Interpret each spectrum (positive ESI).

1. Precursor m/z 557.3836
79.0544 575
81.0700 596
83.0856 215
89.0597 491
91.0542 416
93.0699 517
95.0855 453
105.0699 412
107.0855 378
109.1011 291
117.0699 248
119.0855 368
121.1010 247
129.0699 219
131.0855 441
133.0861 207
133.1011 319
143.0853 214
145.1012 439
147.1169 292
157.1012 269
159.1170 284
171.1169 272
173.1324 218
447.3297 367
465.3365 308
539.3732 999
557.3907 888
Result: Mass differences fit H2O to 539.3732. Fragments with one fitting formula: 173.1324 C13H17+, 171.1169 C13H15+, 159.1170 C12H15+, 157.1012 C12H13+, 147.1169 C11H15+, 145.1012 C11H13+, 143.0853 C11H11+, 133.1011 C10H13+, 133.0861 C6H13O3+, 131.0855 C10H11+, 129.0699 C10H9+, 121.1010 C9H13+, 119.0855 C9H11+, 117.0699 C9H9+, 109.1011 C8H13+, 107.0855 C8H11+, 105.0699 C8H9+, 95.0855 C7H11+, 93.0699 C7H9+, 91.0542 C7H7+, 89.0597 C4H9O2+, 83.0856 C6H11+, 81.0700 C6H9+, 79.0544 C6H7+. Retention 800 s.

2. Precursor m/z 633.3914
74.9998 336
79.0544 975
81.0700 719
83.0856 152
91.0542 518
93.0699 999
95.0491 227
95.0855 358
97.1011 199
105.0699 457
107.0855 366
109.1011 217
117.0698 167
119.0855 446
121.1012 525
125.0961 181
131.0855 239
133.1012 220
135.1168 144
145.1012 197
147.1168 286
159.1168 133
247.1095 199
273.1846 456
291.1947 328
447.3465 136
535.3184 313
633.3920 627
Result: Candidate ion formulas, none certain: C36H58O7P+ (score 0.58, explains 100%). The first would be C36H57O7P as [M+H]+. Assuming C36H58O7P+: main product ions: 535.3184 C30H48O6P+, 447.3465 C28H47O4+, 291.1947 C18H27O3+, 273.1846 C18H25O2+, 247.1095 C11H20O4P+, 159.1168 C12H15+, 147.1168 C11H15+, 145.1012 C11H13+, 135.1168 C10H15+, 133.1012 C10H13+, 131.0855 C10H11+, 125.0961 C8H13O+, 121.1012 C9H13+, 119.0855 C9H11+, 117.0698 C9H9+, 109.1011 C8H13+, 107.0855 C8H11+, 105.0699 C8H9+, 97.1011 C7H13+, 95.0855 C7H11+, 95.0491 C6H7O+, 93.0699 C7H9+, 91.0542 C7H7+, 83.0856 C6H11+, 81.0700 C6H9+, 79.0544 C6H7+. Retention 800 s.

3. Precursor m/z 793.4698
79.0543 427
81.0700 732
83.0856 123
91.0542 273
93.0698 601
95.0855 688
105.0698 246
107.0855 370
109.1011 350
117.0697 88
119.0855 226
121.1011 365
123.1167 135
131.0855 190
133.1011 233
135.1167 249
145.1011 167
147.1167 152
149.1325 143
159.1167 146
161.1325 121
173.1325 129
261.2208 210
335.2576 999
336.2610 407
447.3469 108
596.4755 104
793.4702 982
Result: Fragments with one fitting formula: 173.1325 C13H17+, 161.1325 C12H17+, 159.1167 C12H15+, 149.1325 C11H17+, 147.1167 C11H15+, 145.1011 C11H13+, 135.1167 C10H15+, 133.1011 C10H13+, 131.0855 C10H11+, 123.1167 C9H15+, 121.1011 C9H13+, 119.0855 C9H11+, 117.0697 C9H9+, 109.1011 C8H13+, 107.0855 C8H11+, 105.0698 C8H9+, 95.0855 C7H11+, 93.0698 C7H9+, 91.0542 C7H7+, 83.0856 C6H11+, 81.0700 C6H9+, 79.0543 C6H7+. Retention 795 s.

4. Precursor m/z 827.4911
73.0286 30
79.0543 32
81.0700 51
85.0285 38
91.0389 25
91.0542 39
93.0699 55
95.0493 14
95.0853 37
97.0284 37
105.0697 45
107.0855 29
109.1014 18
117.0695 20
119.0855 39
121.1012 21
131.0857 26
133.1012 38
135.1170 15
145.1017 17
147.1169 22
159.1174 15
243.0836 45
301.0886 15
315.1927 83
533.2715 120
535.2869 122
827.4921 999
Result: Fragments with one fitting formula: 159.1174 C12H15+, 147.1169 C11H15+, 145.1017 C11H13+, 135.1170 C10H15+, 133.1012 C10H13+, 131.0857 C10H11+, 121.1012 C9H13+, 119.0855 C9H11+, 117.0695 C9H9+, 109.1014 C8H13+, 107.0855 C8H11+, 105.0697 C8H9+, 97.0284 C5H5O2+, 95.0853 C7H11+, 95.0493 C6H7O+, 93.0699 C7H9+, 91.0542 C7H7+, 91.0389 C3H7O3+, 85.0285 C4H5O2+, 81.0700 C6H9+, 79.0543 C6H7+, 73.0286 C3H5O2+. Retention 799 s.

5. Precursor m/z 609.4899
79.0544 266 C6H7+
81.0700 501 C6H9+
83.0856 149 C6H11+
91.0542 222 C7H7+
93.0699 371 C7H9+
95.0855 482 C7H11+
105.0698 283 C8H9+
107.0856 298 C8H11+
109.1012 243 C8H13+
119.0855 323 C9H11+
121.1012 184 C9H13+
131.0856 290 C10H11+
133.1011 294 C10H13+
143.0855 287 C11H11+
145.1012 415 C11H13+
147.1168 217 C11H15+
157.1013 288 C12H13+
159.1169 314 C12H15+
169.1012 196 C13H13+
171.1169 279 C13H15+
173.1326 234 C13H17+
183.1168 230 C14H15+
185.1325 231 C14H17+
197.1325 207 C15H17+
199.1476 168 C15H19+
517.4046 259
563.4464 245 C38H59O3+ (loss of C2H6O)
609.4901 999 precursor
Result: Tentative composition C40H65O4+. This scan alone may not settle the call. Estimated probability 0.52. Retention 794 s.

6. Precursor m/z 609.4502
79.0544 425 C6H7+
81.0700 528 C6H9+
91.0542 349 C7H7+
93.0699 501 C7H9+
95.0855 446 C7H11+
97.0649 186 C6H9O+
105.0699 398 C8H9+
107.0855 325 C8H11+
109.1012 229 C8H13+
117.0699 193 C9H9+
119.0855 367 C9H11+
121.1010 239 C9H13+
131.0855 377 C10H11+
133.1011 322 C10H13+
135.1169 156 C10H15+
143.0856 162 C11H11+
145.1011 445 C11H13+
147.1167 197 C11H15+
149.0961 182 C10H13O+
157.1012 159 C12H13+
159.1169 305 C12H15+
171.1166 174 C13H15+
173.1322 169 C13H17+
183.1168 165 C14H15+
257.1898 250 C18H25O+
275.1999 309 C18H27O2+
447.3472 178 C28H47O4+
609.4515 999 precursor
Result: Tentative composition C39H61O5+. Estimated probability 0.74. Retention 798 s.

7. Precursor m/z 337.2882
81.0700 185 C6H9+
93.0699 107 C7H9+
95.0855 169 C7H11+
105.0699 108 C8H9+
107.0855 126 C8H11+
109.1012 146 C8H13+
119.0855 110 C9H11+
121.1012 103 C9H13+
123.1169 69 C9H15+
131.0855 68 C10H11+
133.1011 91 C10H13+
135.1168 72 C10H15+
145.1013 107 C11H13+
147.1168 84 C11H15+
157.1012 84 C12H13+
159.1170 116 C12H15+
161.1325 82 C12H17+
171.1168 88 C13H15+
173.1324 101 C13H17+
185.1326 81 C14H17+
187.1479 63 C14H19+
199.1478 91 C15H19+
213.1639 97 C16H21+
227.1792 84 C17H23+
241.1943 62 C18H25+ (loss of C7H12)
267.2103 70 C20H27+ (loss of C5H10)
281.2259 92 C21H29+ (loss of C4H8)
337.2888 999 precursor
Result: Tentative composition C25H37+. Estimated probability 0.77. Retention 803 s.

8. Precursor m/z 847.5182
73.0286 45 C3H5O2+
79.0543 69 C6H7+
81.0336 30 C5H5O+
81.0700 64 C6H9+
85.0284 72 C4H5O2+
91.0390 44 C3H7O3+
91.0541 35 C7H7+
93.0699 71 C7H9+
95.0856 48 C7H11+
97.0284 76 C5H5O2+
99.0442 17 C5H7O2+
101.0232 26 C4H5O3+
105.0701 28 C8H9+
107.0854 32 C8H11+
109.0287 14 C6H5O2+
109.1013 27 C8H13+
119.0858 18 C9H11+
121.1012 35 C9H13+
127.0391 23 C6H7O3+
133.1013 15 C10H13+
135.1165 21 C10H15+
159.1169 12 C12H15+
243.0836 31 C9H16NaO6+
379.2459 101 C20H36NaO5+
447.3463 22
491.2616 141 C25H40NaO8+
597.3229 53 C29H50NaO11+
847.5182 999 precursor
Result: Tentative composition C45H76NaO13+. This scan alone may not settle the call. Estimated probability 0.72. Retention 795 s.

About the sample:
Organism or sample type: Solanum lycopersicum
Mass spectrometer: Q Exactive
Material: Seedling
Extract: methanol-water (1:1)
Method: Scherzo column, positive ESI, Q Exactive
Time: 3 days post planting
Project: Tomato Endophyte Positive Mode
MassIVE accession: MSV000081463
